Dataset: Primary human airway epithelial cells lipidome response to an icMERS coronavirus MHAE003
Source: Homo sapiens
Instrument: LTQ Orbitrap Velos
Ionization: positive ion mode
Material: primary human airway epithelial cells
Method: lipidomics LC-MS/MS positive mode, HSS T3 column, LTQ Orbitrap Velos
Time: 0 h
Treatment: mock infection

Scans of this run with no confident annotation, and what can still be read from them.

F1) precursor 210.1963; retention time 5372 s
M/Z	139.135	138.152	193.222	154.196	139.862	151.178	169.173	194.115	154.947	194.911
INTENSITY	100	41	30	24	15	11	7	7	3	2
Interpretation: The ion is C12H24N3+. This scan alone may not settle the call. Much of the strong signal is not assigned to this ion.

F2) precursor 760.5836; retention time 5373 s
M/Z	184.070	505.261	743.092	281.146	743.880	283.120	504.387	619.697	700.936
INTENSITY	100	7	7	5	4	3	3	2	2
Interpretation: The ion is C42H83NO8P+.

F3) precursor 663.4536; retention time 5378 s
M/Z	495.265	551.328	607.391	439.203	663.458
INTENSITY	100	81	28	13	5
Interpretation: Likely Tris(2,4-di-tert-butylphenyl)phosphate, CC(C)(C)c1ccc(OP(=O)(Oc2ccc(C(C)(C)C)cc2C(C)(C)C)Oc2ccc(C(C)(C)C)cc2C(C)(C)C)c(C(C)(C)C)c1 (C42H63O4P, [M+H]+).
Peaks:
- 663.458: precursor
- 607.391: C38H56O4P+ loss of C4H8
- 551.328: C34H48O4P+ loss of C8H16
- 495.265: C30H40O4P+ loss of C12H24
- 439.203: C26H32O4P+
Ranked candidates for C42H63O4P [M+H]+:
- Tris(2,4-di-tert-butylphenyl)phosphate, CC(C)(C)c1ccc(OP(=O)(Oc2ccc(C(C)(C)C)cc2C(C)(C)C)Oc2ccc(C(C)(C)C)cc2C(C)(C)C)c(C(C)(C)C)c1 80%
- tris(3,5-ditert-butylphenyl) phosphate, CC(C)(C)c1cc(OP(=O)(Oc2cc(C(C)(C)C)cc(C(C)(C)C)c2)Oc2cc(C(C)(C)C)cc(C(C)(C)C)c2)cc(C(C)(C)C)c1 4%
- not listed 16%

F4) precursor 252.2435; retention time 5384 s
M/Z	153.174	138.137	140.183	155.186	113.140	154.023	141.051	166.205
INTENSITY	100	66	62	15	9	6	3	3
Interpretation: The ion is C15H30N3+. This scan alone may not settle the call. Much of the strong signal is not assigned to this ion.

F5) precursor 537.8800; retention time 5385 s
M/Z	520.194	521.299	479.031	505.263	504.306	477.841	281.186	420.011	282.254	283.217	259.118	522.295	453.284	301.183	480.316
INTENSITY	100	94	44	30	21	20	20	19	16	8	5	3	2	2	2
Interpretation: Likely inorganic or metal-containing ion. This scan alone may not settle the call.

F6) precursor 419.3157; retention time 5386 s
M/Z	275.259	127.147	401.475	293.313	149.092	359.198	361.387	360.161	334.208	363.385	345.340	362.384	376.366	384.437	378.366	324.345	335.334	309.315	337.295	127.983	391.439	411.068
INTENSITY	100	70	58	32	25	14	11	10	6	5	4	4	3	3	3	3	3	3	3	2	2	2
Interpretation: Best ion formula, uncertain: C26H43O4+. This scan alone may not settle the call.

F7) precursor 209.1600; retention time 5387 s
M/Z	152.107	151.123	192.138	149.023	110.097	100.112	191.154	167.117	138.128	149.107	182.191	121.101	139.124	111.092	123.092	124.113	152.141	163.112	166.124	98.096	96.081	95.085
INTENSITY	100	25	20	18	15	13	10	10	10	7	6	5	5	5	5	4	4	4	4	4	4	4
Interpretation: No confident formula. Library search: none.

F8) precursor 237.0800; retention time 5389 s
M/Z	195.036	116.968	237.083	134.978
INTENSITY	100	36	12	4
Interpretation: Reads as calcium adduct ion (CaC8H21O3S+).
